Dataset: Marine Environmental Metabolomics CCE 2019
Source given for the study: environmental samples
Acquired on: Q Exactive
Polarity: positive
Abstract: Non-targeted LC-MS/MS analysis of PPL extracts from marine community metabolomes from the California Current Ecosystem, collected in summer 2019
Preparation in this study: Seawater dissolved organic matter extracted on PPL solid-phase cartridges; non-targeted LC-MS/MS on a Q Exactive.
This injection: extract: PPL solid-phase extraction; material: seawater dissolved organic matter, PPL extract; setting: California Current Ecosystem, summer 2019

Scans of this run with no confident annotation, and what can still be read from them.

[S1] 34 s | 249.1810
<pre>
m/z: 249.1810 | I: 100 [C11H25N2O4+ precursor]
m/z: 191.0773 | I: 1
m/z: 190.1075 | I: 1
m/z: 180.8942 | I: 15
m/z: 172.0972 | I: 1
m/z: 128.0708 | I: 1 [C6H10NO2+]
m/z: 117.0548 | I: 1
m/z: 112.8961 | I: 1
m/z: 104.1075 | I: 36 [C5H14NO+]
m/z: 99.0444 | I: 1
m/z: 86.0606 | I: 1
m/z: 84.0449 | I: 1
</pre>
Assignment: Tentative composition C11H25N2O4+. (p = 0.61)

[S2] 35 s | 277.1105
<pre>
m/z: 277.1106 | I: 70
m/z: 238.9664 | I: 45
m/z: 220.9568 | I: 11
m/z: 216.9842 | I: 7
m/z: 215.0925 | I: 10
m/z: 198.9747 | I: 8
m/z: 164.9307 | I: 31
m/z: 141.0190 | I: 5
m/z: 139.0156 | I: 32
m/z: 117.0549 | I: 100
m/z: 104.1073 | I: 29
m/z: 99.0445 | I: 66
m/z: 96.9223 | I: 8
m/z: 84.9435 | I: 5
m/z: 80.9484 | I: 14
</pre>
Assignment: By mass alone: 117.0549 C5H9O3+, 99.0445 C5H7O2+. No confident formula. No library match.

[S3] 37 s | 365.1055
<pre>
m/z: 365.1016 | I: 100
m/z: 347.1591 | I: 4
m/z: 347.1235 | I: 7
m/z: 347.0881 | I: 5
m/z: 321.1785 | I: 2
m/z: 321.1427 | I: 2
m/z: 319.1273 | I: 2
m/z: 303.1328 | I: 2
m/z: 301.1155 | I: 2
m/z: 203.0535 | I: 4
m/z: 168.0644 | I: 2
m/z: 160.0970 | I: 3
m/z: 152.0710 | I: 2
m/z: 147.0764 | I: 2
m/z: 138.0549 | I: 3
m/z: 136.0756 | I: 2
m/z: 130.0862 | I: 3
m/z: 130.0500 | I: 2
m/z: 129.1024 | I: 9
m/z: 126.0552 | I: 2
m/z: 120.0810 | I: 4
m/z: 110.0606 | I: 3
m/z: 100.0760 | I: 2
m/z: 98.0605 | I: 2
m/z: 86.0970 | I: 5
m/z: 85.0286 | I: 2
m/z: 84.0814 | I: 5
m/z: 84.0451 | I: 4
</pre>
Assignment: Neutral losses: C6H10O5 to 203.0535. By mass alone: 160.0970 C7H14NO3+, 152.0710 C8H10NO2+, 130.0500 C5H8NO3+, 129.1024 C6H13N2O+, 126.0552 C6H8NO2+, 120.0810 C8H10N+, 110.0606 C6H8NO+, 100.0760 C5H10NO+, 98.0605 C5H8NO+, 86.0970 C5H12N+, 85.0286 C4H5O2+, 84.0814 C5H10N+, 84.0451 C4H6NO+. No confident formula. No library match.

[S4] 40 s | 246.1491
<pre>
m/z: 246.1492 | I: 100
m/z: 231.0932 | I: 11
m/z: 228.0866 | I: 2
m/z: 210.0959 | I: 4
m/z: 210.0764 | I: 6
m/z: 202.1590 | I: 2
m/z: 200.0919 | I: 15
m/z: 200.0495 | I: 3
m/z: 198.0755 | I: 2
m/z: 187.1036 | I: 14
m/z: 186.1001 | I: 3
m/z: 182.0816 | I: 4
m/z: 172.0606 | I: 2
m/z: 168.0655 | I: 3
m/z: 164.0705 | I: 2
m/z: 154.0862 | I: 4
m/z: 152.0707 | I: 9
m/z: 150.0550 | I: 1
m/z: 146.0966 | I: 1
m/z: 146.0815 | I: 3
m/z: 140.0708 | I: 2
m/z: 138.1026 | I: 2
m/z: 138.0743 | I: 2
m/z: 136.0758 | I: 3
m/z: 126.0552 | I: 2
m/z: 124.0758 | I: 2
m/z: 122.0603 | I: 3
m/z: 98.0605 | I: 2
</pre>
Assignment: Neutral losses: CO2 to 202.1590. By mass alone: 152.0707 C8H10NO2+, 150.0550 C8H8NO2+, 146.0966 C10H12N+, 140.0708 C7H10NO2+, 138.1026 C7H12N3+, 136.0758 C8H10NO+, 126.0552 C6H8NO2+, 124.0758 C7H10NO+, 122.0603 C7H8NO+, 98.0605 C5H8NO+. No confident formula. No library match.

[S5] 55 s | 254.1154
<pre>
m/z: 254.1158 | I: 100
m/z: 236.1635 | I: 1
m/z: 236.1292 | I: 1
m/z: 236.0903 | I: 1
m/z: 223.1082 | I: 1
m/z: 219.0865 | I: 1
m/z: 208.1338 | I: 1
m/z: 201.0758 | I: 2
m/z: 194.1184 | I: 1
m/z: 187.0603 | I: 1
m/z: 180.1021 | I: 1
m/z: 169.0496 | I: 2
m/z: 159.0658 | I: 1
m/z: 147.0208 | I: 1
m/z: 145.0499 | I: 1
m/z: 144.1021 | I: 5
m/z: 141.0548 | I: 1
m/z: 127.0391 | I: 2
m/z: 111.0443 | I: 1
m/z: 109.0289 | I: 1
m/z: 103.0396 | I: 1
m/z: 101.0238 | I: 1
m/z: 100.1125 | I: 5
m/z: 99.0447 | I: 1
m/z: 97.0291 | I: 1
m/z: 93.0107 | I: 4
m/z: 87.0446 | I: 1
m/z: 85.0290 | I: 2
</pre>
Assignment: By mass alone: 159.0658 C7H11O4+, 145.0499 C6H9O4+, 144.1021 C7H14NO2+, 141.0548 C7H9O3+, 127.0391 C6H7O3+, 111.0443 C6H7O2+, 109.0289 C6H5O2+, 103.0396 C4H7O3+, 101.0238 C4H5O3+, 100.1125 C6H14N+, 99.0447 C5H7O2+, 97.0291 C5H5O2+, 87.0446 C4H7O2+, 85.0290 C4H5O2+. Candidate ion formulas, none certain: C9H21NO5P+ (59% of fragment height). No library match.

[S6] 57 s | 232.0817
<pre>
m/z: 232.0820 | I: 37 [C9H14NO6+ precursor]
m/z: 214.1066 | I: 14
m/z: 214.0712 | I: 39 [C9H12NO5+ loss of H2O]
m/z: 196.0607 | I: 21 [C9H10NO4+ loss of 2 H2O]
m/z: 186.0763 | I: 13 [C8H12NO4+ loss of CH2O2]
m/z: 182.0811 | I: 8
m/z: 172.0974 | I: 6
m/z: 170.0812 | I: 9 [C8H12NO3+ loss of CH2O3]
m/z: 168.0655 | I: 19 [C8H10NO3+ loss of CH2O2 + H2O]
m/z: 158.0813 | I: 6 [C7H12NO3+ loss of C2H2O3]
m/z: 155.0705 | I: 8 [C8H11O3+ loss of CH3NO3]
m/z: 154.0863 | I: 7 [C8H12NO2+ loss of CH2O4]
m/z: 152.0705 | I: 6 [C8H10NO2+ loss of CH4O4]
m/z: 150.0550 | I: 5 [C8H8NO2+ loss of CH6O4]
m/z: 140.0707 | I: 26 [C7H10NO2+ loss of C2H4O4]
m/z: 138.0551 | I: 15 [C7H8NO2+ loss of C2H6O4]
m/z: 128.0708 | I: 11 [C6H10NO2+]
m/z: 126.0552 | I: 38 [C6H8NO2+]
m/z: 122.0604 | I: 7 [C7H8NO+]
m/z: 111.0445 | I: 9 [C6H7O2+]
m/z: 110.0606 | I: 8 [C6H8NO+]
m/z: 98.0606 | I: 100 [C5H8NO+]
m/z: 96.0449 | I: 26 [C5H6NO+]
m/z: 95.0497 | I: 11 [C6H7O+]
m/z: 86.0606 | I: 29 [C4H8NO+]
m/z: 85.0291 | I: 11 [C4H5O2+]
m/z: 84.0450 | I: 51 [C4H6NO+]
m/z: 83.0496 | I: 5 [C5H7O+]
</pre>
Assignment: Tentative composition C9H14NO6+. The call may need more than this one scan. (p = 0.84)

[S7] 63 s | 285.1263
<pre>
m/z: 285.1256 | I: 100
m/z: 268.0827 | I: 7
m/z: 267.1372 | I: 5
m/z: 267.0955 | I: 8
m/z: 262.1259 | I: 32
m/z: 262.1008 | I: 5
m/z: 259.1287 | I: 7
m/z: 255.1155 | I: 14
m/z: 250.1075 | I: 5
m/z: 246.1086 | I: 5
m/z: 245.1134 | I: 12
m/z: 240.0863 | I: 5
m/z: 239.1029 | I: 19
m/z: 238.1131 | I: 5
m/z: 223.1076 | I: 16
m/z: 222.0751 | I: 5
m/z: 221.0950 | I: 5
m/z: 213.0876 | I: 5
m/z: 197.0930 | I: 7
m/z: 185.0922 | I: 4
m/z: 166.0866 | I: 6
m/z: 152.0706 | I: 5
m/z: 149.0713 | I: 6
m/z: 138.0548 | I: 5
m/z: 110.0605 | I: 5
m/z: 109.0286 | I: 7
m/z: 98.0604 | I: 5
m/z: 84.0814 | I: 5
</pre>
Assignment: Neutral losses: CH2O to 255.1155. By mass alone: 152.0706 C8H10NO2+, 110.0605 C6H8NO+, 109.0286 C6H5O2+, 98.0604 C5H8NO+, 84.0814 C5H10N+. No confident formula. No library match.

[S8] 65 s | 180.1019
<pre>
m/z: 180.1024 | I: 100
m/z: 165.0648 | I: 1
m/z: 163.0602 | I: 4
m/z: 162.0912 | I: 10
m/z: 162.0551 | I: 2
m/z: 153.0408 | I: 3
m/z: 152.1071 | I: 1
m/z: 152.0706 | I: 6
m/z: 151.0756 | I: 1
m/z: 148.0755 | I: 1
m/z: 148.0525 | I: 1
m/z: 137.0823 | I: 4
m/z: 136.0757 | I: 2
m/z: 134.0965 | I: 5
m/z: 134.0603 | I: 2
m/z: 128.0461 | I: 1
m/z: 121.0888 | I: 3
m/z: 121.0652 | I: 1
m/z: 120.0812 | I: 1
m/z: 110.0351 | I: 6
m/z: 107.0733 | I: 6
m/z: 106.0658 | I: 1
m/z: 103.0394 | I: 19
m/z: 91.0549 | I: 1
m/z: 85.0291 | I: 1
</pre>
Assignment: Likely formula C10H13NO2 ([M+H]+, ion C10H14NO2+).
